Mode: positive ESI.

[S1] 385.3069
112.076 100 = C6H10NO+
175.108 68 = C7H15N2O3+
70.066 49 = C4H8N+
129.102 12 = C6H13N2O+
115.087 10 = C5H11N2O+
385.310 5 = C21H41N2O4+ (precursor)
85.029 5 = C4H5O2+
345.182 4
325.285 4 = C19H37N2O2+ (loss of C2H4O2)
367.296 4 = C21H39N2O3+ (loss of H2O)
116.071 3
157.098 3
Annotation?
Likely formula C21H40N2O4 ([M+H]+, ion C21H41N2O4+). (p = 0.96). RT 5.2 min.
Possible structures for C21H40N2O4 [M+H]+ (probability): CCCCCCCCCCCCCC(=O)NCCCC(NC(C)=O)C(=O)O (in silico) 0.05; CCCCCCCCCCCCCC(=O)NC(CCCNC(C)=O)C(=O)O (in silico) 0.05; not listed 0.90

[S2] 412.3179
159.077 100 = C6H11N2O3+
395.291 39 = C22H39N2O4+ (loss of NH3)
113.071 33 = C5H9N2O+
371.163 26
70.066 22 = C4H8N+
121.101 21 = C9H13+
115.087 17 = C5H11N2O+
135.117 16 = C10H15+
81.070 12 = C6H9+
219.211 12 = C16H27+ (loss of C6H15N3O4)
114.055 10 = C5H8NO2+
95.086 10 = C7H11+
83.086 9 = C6H11+
237.221 6 = C16H29O+ (loss of C6H13N3O3)
149.133 6 = C11H17+
97.101 5 = C7H13+
67.055 5 = C5H7+
69.070 5 = C5H9+
93.070 5 = C7H9+
109.101 5 = C8H13+
123.117 5 = C9H15+
107.086 4 = C8H11+
137.133 4
254.176 3
111.080 3
79.054 3
97.065 3
366.301 3
Annotation?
A weak lead: FA 16:1 amide of citrulline, C22H41N3O4, [M+H]+. (p = 0.69). RT 5.2 min.

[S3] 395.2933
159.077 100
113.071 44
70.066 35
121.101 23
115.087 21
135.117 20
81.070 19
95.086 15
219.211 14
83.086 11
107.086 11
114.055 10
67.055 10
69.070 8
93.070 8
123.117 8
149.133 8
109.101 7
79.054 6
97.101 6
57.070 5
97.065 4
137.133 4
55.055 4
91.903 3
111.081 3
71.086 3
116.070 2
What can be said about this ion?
By mass alone: 159.077 C6H11N2O3+, 149.133 C11H17+, 135.117 C10H15+, 123.117 C9H15+, 121.101 C9H13+, 115.087 C5H11N2O+, 114.055 C5H8NO2+, 113.071 C5H9N2O+, 109.101 C8H13+, 107.086 C8H11+, 97.101 C7H13+, 95.086 C7H11+, 93.070 C7H9+, 83.086 C6H11+, 81.070 C6H9+, 79.054 C6H7+, 70.066 C4H8N+, 69.070 C5H9+, 67.055 C5H7+. RT 5.2 min.

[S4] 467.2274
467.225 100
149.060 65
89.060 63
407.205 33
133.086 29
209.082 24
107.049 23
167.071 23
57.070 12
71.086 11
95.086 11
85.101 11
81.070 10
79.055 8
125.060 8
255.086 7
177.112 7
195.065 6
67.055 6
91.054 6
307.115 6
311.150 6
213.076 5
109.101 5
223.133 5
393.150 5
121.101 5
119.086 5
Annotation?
By mass alone: 167.071 C9H11O3+, 133.086 C6H13O3+, 125.060 C7H9O2+, 121.101 C9H13+, 119.086 C9H11+, 109.101 C8H13+, 107.049 C7H7O+, 95.086 C7H11+, 91.054 C7H7+, 89.060 C4H9O2+, 85.101 C6H13+, 81.070 C6H9+, 79.055 C6H7+, 71.086 C5H11+, 67.055 C5H7+, 57.070 C4H9+. RT 5.2 min.

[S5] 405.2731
405.272 100 = C21H38N2NaO4+ (precursor)
365.137 15
169.059 12 = C5H10N2NaO3+
151.048 11 = C5H8N2NaO2+
152.032 9 = C5H7NNaO3+
388.246 4 = C21H35NNaO4+ (loss of NH3)
163.076 3 = C10H11O2+
401.167 3
123.053 2 = C4H8N2NaO+
105.034 2 = C7H5O+
109.101 2 = C8H13+
124.037 1 = C4H7NNaO2+
93.070 1 = C7H9+
399.055 1
81.070 1 = C6H9+
268.822 1
249.717 1
89.060 1
327.274 1
147.097 1
71.086 1 = C5H11+
What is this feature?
Composition C21H38N2NaO4+; not identified further. (p = 0.95). RT 5.3 min.

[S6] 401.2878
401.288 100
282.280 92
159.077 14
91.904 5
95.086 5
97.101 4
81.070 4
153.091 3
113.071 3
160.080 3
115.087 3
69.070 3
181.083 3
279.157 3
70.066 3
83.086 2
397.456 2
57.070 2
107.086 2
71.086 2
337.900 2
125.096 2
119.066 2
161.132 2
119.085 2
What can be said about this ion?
Composition C20H42NaO6+; not identified further. Another ion of the same compound would help confirm this. RT 5.3 min.

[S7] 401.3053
401.305 100 = C26H41O3+ (precursor)
282.280 39
81.070 11 = C6H9+
133.101 11 = C10H13+
95.086 10 = C7H11+
113.096 10 = C7H13O+
298.302 9
121.101 9 = C9H13+
383.294 8 = C26H39O2+ (loss of H2O)
147.117 8 = C11H15+
135.117 8 = C10H15+
175.113 8 = C12H15O+
157.102 8 = C12H13+
159.117 8 = C12H15+
365.285 8 = C26H37O+ (loss of 2 H2O)
107.086 7 = C8H11+
187.148 6 = C14H19+
149.133 6 = C11H17+
109.101 6 = C8H13+
57.034 6 = C3H5O+
173.133 6 = C13H17+
175.148 6 = C13H19+
119.086 6 = C9H11+
93.070 6 = C7H9+
161.133 5 = C12H17+
189.164 5 = C14H21+
207.102 4 = C12H15O3+ (loss of C14H26)
145.101 4 = C11H13+
Annotation?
Composition C26H41O3+; not identified further. (p = 0.99). RT 5.3 min.
Possible structures for C26H40O3 [M+H]+ (probability): Inecalcitol, CC(CC#CC(C)(C)O)C1CCC2C(=CC=C3CC(O)CC(O)C3)CCCC21C 0.10; CCC(=O)CCC(C)C1CCC2C3C(=O)C=C4CC(O)CCC4(C)C3CCC12C (in silico) 0.06; CCC(=O)CCC(C)C1CCC2C3CCC4=CC(=O)CCC4(C)C3(O)CCC12C 0.05; not listed 0.79

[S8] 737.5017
737.503 100 = C36H74NaO13+ (precursor)
89.060 25 = C4H9O2+
133.086 13 = C6H13O3+
103.039 11 = C4H7O3+
87.044 8 = C4H7O2+
71.086 5 = C5H11+
131.071 5 = C6H11O3+
121.065 4 = C8H9O+
327.157 4
252.221 3
181.047 3
241.813 3
151.874 3
66.001 3
Identity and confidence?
Likely formula C36H74O13 ([M+Na]+, ion C36H74NaO13+). Likely class: Organooxygen compounds. Another ion of the same compound would help confirm this. (p = 0.89). RT 5.6 min.

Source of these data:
Organism or sample type: Homo sapiens
MS platform: Q Exactive
Material: skin swab
Method: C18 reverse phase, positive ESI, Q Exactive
Treatment: bacteriophage therapy with antibiotics
Clinical group: Staphylococcus aureus device infection
Time: day 31
Extract: ethanol-water (1:1)
Data set: Bacteriophage
Keywords: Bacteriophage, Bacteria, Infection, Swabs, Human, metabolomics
